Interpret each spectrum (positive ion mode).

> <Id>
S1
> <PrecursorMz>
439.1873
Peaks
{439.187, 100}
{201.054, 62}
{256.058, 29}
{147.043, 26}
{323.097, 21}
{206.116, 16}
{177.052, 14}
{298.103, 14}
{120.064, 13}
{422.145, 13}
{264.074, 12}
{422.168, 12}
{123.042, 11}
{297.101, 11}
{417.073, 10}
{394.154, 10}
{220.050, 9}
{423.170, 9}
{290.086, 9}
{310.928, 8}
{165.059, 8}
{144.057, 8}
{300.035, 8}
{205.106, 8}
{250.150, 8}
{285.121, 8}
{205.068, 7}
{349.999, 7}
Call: Best ion formula, uncertain: C24H27N2O6+. This scan alone may not settle the call. Observed at 164 s.

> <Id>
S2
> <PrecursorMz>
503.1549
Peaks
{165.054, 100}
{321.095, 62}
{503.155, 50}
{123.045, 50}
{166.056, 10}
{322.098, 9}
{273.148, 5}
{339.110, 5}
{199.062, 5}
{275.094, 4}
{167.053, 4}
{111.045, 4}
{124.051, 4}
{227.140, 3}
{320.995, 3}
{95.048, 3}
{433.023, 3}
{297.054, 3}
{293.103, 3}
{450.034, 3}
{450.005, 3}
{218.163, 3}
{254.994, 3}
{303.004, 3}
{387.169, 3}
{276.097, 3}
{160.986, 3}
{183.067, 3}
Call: Best ion formula, uncertain: C25H27O11+. Observed at 164 s.
Annotated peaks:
  m/z 111.045 C6H7O2+
  m/z 123.045 C7H7O2+
  m/z 165.054 C9H9O3+
  m/z 273.148 C17H21O3+
  m/z 321.095 C16H17O7+ loss of C9H10O4
  m/z 339.110 C16H19O8+ loss of C9H8O3
  m/z 503.155 C25H27O11+ precursor

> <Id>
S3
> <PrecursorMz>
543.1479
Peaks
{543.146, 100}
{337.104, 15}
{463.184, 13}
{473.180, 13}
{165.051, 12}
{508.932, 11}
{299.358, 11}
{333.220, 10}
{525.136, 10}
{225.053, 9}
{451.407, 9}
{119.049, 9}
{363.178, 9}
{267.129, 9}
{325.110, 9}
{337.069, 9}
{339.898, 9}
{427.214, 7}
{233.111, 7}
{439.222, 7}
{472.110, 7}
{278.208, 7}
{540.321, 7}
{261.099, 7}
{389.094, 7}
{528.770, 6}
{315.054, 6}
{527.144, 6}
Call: Best ion formula, uncertain: C25H28NaO12+. This scan alone may not settle the call. Observed at 164 s.

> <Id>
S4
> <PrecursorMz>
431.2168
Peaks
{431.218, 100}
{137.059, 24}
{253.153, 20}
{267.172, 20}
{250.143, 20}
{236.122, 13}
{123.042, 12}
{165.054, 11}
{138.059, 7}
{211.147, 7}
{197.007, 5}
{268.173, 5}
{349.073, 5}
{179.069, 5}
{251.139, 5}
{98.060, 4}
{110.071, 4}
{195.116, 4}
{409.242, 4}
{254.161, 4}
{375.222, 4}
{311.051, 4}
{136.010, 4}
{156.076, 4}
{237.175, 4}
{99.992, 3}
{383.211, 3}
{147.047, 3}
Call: Best ion formula, uncertain: C23H31N2O6+. Observed at 168 s.
Annotated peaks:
  m/z 98.060 C5H8NO+
  m/z 137.059 C8H9O2+
  m/z 165.054 C9H9O3+
  m/z 179.069 C10H11O3+
  m/z 195.116 C15H15+
  m/z 197.007 C8H5O6+
  m/z 211.147 C16H19+
  m/z 250.143 C14H20NO3+ loss of C9H11NO3
  m/z 251.139 C13H19N2O3+ loss of C10H12O3
  m/z 253.153 C13H21N2O3+ loss of C10H10O3
  m/z 254.161 C10H24NO6+ loss of C13H7N
  m/z 267.172 C14H23N2O3+ loss of C9H8O3
  m/z 431.218 C23H31N2O6+ precursor

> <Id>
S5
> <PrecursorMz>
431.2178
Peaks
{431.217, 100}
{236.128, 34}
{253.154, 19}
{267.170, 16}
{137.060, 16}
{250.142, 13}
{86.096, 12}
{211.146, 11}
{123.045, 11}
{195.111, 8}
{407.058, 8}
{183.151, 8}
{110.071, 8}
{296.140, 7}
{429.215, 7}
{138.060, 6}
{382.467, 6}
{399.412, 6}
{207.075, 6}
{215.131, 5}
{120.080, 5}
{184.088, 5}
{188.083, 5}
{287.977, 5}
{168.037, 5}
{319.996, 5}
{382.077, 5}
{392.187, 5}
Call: Best ion formula, uncertain: C23H31N2O6+. Observed at 169 s.
Annotated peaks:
  m/z 86.096 C5H12N+
  m/z 120.080 C8H10N+
  m/z 123.045 C7H7O2+
  m/z 137.060 C8H9O2+
  m/z 207.075 C10H11N2O3+
  m/z 211.146 C11H19N2O2+
  m/z 236.128 C13H18NO3+ loss of C10H13NO3
  m/z 250.142 C14H20NO3+ loss of C9H11NO3
  m/z 253.154 C13H21N2O3+ loss of C10H10O3
  m/z 267.170 C14H23N2O3+ loss of C9H8O3

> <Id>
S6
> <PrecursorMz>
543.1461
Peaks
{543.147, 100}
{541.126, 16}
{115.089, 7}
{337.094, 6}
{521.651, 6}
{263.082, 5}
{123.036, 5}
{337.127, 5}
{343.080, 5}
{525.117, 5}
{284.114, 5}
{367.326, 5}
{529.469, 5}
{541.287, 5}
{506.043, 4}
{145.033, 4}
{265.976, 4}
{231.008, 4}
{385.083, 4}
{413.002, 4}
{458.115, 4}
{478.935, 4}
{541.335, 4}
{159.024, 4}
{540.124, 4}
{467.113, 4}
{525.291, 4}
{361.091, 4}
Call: Best ion formula, uncertain: C25H28NaO12+. This scan alone may not settle the call. Observed at 169 s.

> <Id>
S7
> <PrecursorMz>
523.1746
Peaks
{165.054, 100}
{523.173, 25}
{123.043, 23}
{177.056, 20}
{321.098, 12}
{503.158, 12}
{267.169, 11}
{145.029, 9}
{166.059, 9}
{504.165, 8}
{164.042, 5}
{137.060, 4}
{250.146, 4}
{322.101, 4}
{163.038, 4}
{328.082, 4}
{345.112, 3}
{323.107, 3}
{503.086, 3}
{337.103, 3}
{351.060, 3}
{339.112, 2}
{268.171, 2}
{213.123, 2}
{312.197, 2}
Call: Ion C24H31N2O9S+, likely [M+H]+ of C24H30N2O9S; structure open. This scan alone may not settle the call. Observed at 171 s.
Annotated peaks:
  m/z 137.060 C8H9O2+
  m/z 145.029 C9H5O2+
  m/z 165.054 C9H9O3+
  m/z 177.056 C10H9O3+
  m/z 267.169 C14H23N2O3+
  m/z 523.173 C24H31N2O9S+ precursor
Candidates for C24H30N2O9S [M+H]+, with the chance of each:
  COc1cc(CCC(=O)NCCCCNC(=O)C=Cc2ccc(OS(=O)(=O)O)c(OC)c2)ccc1O (in silico): 0.15
  none of these: 0.85

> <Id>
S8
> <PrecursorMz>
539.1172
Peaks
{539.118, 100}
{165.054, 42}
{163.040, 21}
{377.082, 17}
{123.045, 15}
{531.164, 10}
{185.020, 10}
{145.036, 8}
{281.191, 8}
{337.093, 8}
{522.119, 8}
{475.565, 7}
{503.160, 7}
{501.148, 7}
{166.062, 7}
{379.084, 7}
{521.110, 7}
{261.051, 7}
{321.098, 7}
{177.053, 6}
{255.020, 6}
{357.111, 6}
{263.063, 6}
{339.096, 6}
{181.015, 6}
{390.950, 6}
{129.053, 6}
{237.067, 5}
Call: Best ion formula, uncertain: C25H24NaO12+. Observed at 172 s.
Annotated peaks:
  m/z 123.045 C7H7O2+
  m/z 129.053 C4H10NaO3+
  m/z 163.040 C9H7O3+
  m/z 177.053 C8H10NaO3+
  m/z 185.020 C9H6NaO3+
  m/z 261.051 C15H10NaO3+
  m/z 321.098 C16H17O7+
  m/z 337.093 C16H17O8+
  m/z 377.082 C16H18NaO9+ loss of C9H6O3
  m/z 521.110 C25H22NaO11+ loss of H2O
  m/z 539.118 C25H24NaO12+ precursor

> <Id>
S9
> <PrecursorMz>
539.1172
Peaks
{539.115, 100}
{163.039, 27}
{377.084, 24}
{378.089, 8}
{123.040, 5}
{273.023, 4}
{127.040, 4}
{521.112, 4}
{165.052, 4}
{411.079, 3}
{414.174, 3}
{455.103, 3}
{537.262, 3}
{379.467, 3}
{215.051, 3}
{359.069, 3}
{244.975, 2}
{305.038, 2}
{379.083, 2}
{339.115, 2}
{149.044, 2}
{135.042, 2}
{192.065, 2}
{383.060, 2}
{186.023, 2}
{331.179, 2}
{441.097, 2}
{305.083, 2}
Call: [M+Na]+ of C25H24O12; a weak lead is Isochlorogenic acid A, O=C(C=Cc1ccc(O)c(O)c1)OC1CC(O)(C(=O)O)CC(OC(=O)C=Cc2ccc(O)c(O)c2)C1O or something close to it. Observed at 175 s.
Annotated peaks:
  m/z 127.040 C6H7O3+
  m/z 135.042 C6H8NaO2+
  m/z 149.044 C5H9O5+
  m/z 163.039 C9H7O3+
  m/z 165.052 C7H10NaO3+
  m/z 215.051 C7H12NaO6+
  m/z 244.975 C2H6NaO12+
  m/z 539.115 C25H24NaO12+ precursor
Candidates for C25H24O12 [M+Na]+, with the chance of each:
  Isochlorogenic acid A, O=C(C=Cc1ccc(O)c(O)c1)OC1CC(O)(C(=O)O)CC(OC(=O)C=Cc2ccc(O)c(O)c2)C1O: 0.10
  3,4-di-O-caffeoylquinic acid, O=C(C=Cc1ccc(O)c(O)c1)OC1CC(O)(C(=O)O)CC(O)C1OC(=O)C=Cc1ccc(O)c(O)c1: 0.09
  O=C(C=Cc1ccc(O)c(O)c1)OC1CC(O)(C(=O)O)CC(O)C1OC(=O)C=Cc1cc(O)cc(O)c1: 0.08
  O=C(C=Cc1ccc(O)c(O)c1)OC1CC(O)(C(=O)O)CC(O)C1(O)C(=O)C=Cc1ccc(O)c(O)c1: 0.04
  1,4-Dicaffeoylquinic acid, O=C(C=Cc1ccc(O)c(O)c1)OC1C(O)CC(OC(=O)C=Cc2ccc(O)c(O)c2)(C(=O)O)CC1O: 0.03
  none of these: 0.66

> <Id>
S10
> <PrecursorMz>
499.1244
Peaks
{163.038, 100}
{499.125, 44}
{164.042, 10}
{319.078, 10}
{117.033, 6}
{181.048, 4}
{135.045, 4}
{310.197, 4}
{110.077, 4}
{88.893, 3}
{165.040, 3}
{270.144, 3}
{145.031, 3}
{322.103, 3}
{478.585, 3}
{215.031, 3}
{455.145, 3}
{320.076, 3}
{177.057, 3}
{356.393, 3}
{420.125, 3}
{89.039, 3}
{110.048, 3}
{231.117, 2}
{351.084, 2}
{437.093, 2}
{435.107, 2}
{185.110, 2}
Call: Likely Isochlorogenic acid A, O=C(C=Cc1ccc(O)c(O)c1)OC1CC(O)(C(=O)O)CC(OC(=O)C=Cc2ccc(O)c(O)c2)C1O or a close isomer (C25H24O12, [M+H-H2O]+). This scan alone may not settle the call. Observed at 176 s.
Annotated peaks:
  m/z 117.033 C8H5O+
  m/z 163.038 C9H7O3+
  m/z 499.125 C25H23O11+ precursor
Candidates, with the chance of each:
  Isochlorogenic acid A, O=C(C=Cc1ccc(O)c(O)c1)OC1CC(O)(C(=O)O)CC(OC(=O)C=Cc2ccc(O)c(O)c2)C1O as [M+H-H2O]+: 0.23
  Cynarin, O=C(C=Cc1ccc(O)c(O)c1)OC1CC(OC(=O)C=Cc2ccc(O)c(O)c2)(C(=O)O)CC(O)C1O as [M+H-H2O]+: 0.14
  3,4-di-O-caffeoylquinic acid, O=C(C=Cc1ccc(O)c(O)c1)OC1CC(O)(C(=O)O)CC(O)C1OC(=O)C=Cc1ccc(O)c(O)c1 as [M+H-H2O]+: 0.11
  3,4-Dicaffeoyl-1,5-quinolactone, O=C(C=Cc1ccc(O)c(O)c1)OC1CC2(O)CC(OC2=O)C1OC(=O)C=Cc1ccc(O)c(O)c1 as [M+H]+: 0.09
  1,4-Dicaffeoylquinic acid, O=C(C=Cc1ccc(O)c(O)c1)OC1C(O)CC(OC(=O)C=Cc2ccc(O)c(O)c2)(C(=O)O)CC1O as [M+H-H2O]+: 0.05
  none of these: 0.38

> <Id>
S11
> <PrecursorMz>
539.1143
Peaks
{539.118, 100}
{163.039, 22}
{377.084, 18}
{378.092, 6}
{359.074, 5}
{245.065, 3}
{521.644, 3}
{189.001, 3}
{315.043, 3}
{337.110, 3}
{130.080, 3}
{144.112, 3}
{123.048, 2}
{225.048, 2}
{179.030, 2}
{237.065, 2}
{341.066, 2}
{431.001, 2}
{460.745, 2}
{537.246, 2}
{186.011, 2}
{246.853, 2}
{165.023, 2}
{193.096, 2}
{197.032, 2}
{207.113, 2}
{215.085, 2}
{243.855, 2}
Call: [M+Na]+ of C25H24O12; a weak lead is Cynarin, O=C(C=Cc1ccc(O)c(O)c1)OC1CC(OC(=O)C=Cc2ccc(O)c(O)c2)(C(=O)O)CC(O)C1O or something close to it. Observed at 176 s.
Annotated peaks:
  m/z 163.039 C9H7O3+
  m/z 189.001 C4H6NaO7+
  m/z 215.085 C17H11+
  m/z 245.065 C10H13O7+
  m/z 341.066 C18H13O7+ loss of C7H11NaO5
  m/z 539.118 C25H24NaO12+ precursor
Candidates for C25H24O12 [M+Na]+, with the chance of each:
  Isochlorogenic acid A, O=C(C=Cc1ccc(O)c(O)c1)OC1CC(O)(C(=O)O)CC(OC(=O)C=Cc2ccc(O)c(O)c2)C1O: 0.10
  3,4-di-O-caffeoylquinic acid, O=C(C=Cc1ccc(O)c(O)c1)OC1CC(O)(C(=O)O)CC(O)C1OC(=O)C=Cc1ccc(O)c(O)c1: 0.09
  Cynarin, O=C(C=Cc1ccc(O)c(O)c1)OC1CC(OC(=O)C=Cc2ccc(O)c(O)c2)(C(=O)O)CC(O)C1O: 0.07
  O=C(C=Cc1ccc(O)c(O)c1)OC1CC(O)(C(=O)O)CC(O)C1OC(=O)C=Cc1cc(O)cc(O)c1: 0.05
  O=C(C=Cc1ccc(O)c(O)c1)OC1CC(O)(C(=O)O)CC(O)C1OC(=O)C=Cc1cccc(O)c1O: 0.04
  none of these: 0.65

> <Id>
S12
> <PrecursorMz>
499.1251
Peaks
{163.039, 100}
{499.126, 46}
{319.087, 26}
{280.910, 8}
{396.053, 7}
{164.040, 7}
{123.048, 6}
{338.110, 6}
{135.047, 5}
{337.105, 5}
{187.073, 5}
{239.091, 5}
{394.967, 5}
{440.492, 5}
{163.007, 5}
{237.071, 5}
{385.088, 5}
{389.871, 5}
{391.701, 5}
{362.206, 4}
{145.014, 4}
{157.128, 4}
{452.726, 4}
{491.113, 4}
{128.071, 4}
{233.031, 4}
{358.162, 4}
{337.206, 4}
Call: Ion C25H23O11+, likely [M+H]+ of C25H22O11; structure open. Observed at 177 s.
Annotated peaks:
  m/z 145.014 C5H5O5+
  m/z 163.039 C9H7O3+
  m/z 239.091 C12H15O5+
  m/z 337.105 C20H17O5+ loss of C5H6O6
  m/z 499.126 C25H23O11+ precursor

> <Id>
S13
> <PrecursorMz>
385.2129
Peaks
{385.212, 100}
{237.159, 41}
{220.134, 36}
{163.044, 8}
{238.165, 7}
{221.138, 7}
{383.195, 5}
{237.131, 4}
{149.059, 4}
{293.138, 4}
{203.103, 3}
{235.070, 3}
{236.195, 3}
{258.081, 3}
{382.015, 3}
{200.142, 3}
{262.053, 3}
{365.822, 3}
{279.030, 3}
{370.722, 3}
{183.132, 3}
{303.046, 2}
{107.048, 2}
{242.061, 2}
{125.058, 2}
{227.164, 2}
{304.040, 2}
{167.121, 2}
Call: Best ion formula, uncertain: C22H29N2O4+. Observed at 178 s.
Annotated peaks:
  m/z 107.048 C7H7O+
  m/z 125.058 C7H9O2+
  m/z 149.059 C9H9O2+
  m/z 200.142 C14H18N+ loss of C8H11NO4
  m/z 203.103 C8H15N2O4+ loss of C14H14
  m/z 220.134 C13H18NO2+ loss of C9H11NO2
  m/z 227.164 C13H23O3+ loss of C9H6N2O
  m/z 235.070 C11H11N2O4+ loss of C11H18
  m/z 237.159 C13H21N2O2+ loss of C9H8O2
  m/z 385.212 C22H29N2O4+ precursor

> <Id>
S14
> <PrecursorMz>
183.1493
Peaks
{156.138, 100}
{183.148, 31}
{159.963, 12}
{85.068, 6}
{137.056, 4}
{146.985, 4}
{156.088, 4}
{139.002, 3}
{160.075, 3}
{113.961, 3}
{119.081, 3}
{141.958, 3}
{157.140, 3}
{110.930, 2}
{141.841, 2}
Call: Ion C10H19N2O+, likely [M+H]+ of C10H18N2O; structure open. This scan alone may not settle the call. Observed at 178 s.
Annotated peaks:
  m/z 156.138 C9H18NO+ loss of HCN
  m/z 183.148 C10H19N2O+ precursor

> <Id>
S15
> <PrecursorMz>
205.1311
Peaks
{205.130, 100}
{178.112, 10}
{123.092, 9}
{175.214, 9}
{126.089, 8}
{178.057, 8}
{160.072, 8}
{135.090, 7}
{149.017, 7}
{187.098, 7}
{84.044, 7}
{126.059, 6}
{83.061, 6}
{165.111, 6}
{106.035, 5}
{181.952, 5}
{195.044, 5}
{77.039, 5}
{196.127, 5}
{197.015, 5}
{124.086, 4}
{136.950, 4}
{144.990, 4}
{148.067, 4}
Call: The ion is C10H18N2NaO+. This scan alone may not settle the call. Observed at 181 s.

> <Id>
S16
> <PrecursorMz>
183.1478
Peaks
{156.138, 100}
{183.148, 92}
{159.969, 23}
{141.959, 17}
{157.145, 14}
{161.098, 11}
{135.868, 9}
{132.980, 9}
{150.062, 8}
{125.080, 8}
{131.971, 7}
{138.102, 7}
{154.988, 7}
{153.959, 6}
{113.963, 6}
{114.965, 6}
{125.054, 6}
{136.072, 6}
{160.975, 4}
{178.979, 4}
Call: Ion C10H19N2O+, likely [M+H]+ of C10H18N2O; structure open. This scan alone may not settle the call. Observed at 181 s.
Annotated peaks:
  m/z 156.138 C9H18NO+ loss of HCN
  m/z 183.148 C10H19N2O+ precursor

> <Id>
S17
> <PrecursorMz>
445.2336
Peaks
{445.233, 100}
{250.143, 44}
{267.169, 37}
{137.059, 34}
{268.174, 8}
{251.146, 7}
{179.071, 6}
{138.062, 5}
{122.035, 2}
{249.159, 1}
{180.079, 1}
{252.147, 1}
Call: [M+H]+ of C24H32N2O6; best candidate, uncertain: JBIR-94, COc1cc(CCC(=O)NCCCCNC(=O)CCc2ccc(O)c(OC)c2)ccc1O. Observed at 184 s.
Annotated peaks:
  m/z 137.059 C8H9O2+
  m/z 179.071 C10H11O3+
  m/z 250.143 C14H20NO3+ loss of C10H13NO3
  m/z 267.169 C14H23N2O3+ loss of C10H10O3
  m/z 445.233 C24H33N2O6+ precursor
Candidates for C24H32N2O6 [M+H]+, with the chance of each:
  JBIR-94, COc1cc(CCC(=O)NCCCCNC(=O)CCc2ccc(O)c(OC)c2)ccc1O: 0.67
  none of these: 0.33

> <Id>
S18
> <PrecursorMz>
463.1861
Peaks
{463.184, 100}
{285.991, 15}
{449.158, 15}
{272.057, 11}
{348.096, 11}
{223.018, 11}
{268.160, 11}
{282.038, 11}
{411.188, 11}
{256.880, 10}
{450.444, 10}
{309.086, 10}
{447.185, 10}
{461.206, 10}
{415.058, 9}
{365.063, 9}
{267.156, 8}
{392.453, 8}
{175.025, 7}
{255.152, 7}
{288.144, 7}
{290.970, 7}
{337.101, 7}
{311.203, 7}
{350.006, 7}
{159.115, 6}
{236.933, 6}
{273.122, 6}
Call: Best ion formula, uncertain: C24H28N2NaO6+. This scan alone may not settle the call. Observed at 206 s.

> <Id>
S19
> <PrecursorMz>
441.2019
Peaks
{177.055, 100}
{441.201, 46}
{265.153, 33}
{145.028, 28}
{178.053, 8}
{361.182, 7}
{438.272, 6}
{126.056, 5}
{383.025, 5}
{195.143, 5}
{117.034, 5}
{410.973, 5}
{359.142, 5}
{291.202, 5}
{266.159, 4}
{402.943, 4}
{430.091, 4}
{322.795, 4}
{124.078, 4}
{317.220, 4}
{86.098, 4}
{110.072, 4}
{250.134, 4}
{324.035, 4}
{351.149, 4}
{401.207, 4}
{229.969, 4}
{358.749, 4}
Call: Likely Diferuloyl putrescine, COc1cc(C=CC(=O)NCCCCNC(=O)C=Cc2ccc(O)c(OC)c2)ccc1O or a close isomer (C24H28N2O6, [M+H]+). Observed at 208 s.
Annotated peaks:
  m/z 117.034 C8H5O+
  m/z 126.056 C6H8NO2+
  m/z 145.028 C9H5O2+
  m/z 177.055 C10H9O3+
  m/z 441.201 C24H29N2O6+ precursor
Candidates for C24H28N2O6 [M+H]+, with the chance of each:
  Diferuloyl putrescine, COc1cc(C=CC(=O)NCCCCNC(=O)C=Cc2ccc(O)c(OC)c2)ccc1O: 0.45
  COc1ccc(C=CC(=O)NCCCCNC(=O)C=Cc2ccc(OC)c(O)c2)cc1O: 0.04
  none of these: 0.51

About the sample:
Source: Homo sapiens
MS platform: impact
Study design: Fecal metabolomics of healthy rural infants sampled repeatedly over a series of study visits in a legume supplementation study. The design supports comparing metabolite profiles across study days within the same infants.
Sample metadata: extract: ethanol-water (9:1); material: feces; method: C18 reverse phase, ESI positive, Maxis Impact HD; clinical group: healthy; time: day 24
Title: Malawi Legume Study
MassIVE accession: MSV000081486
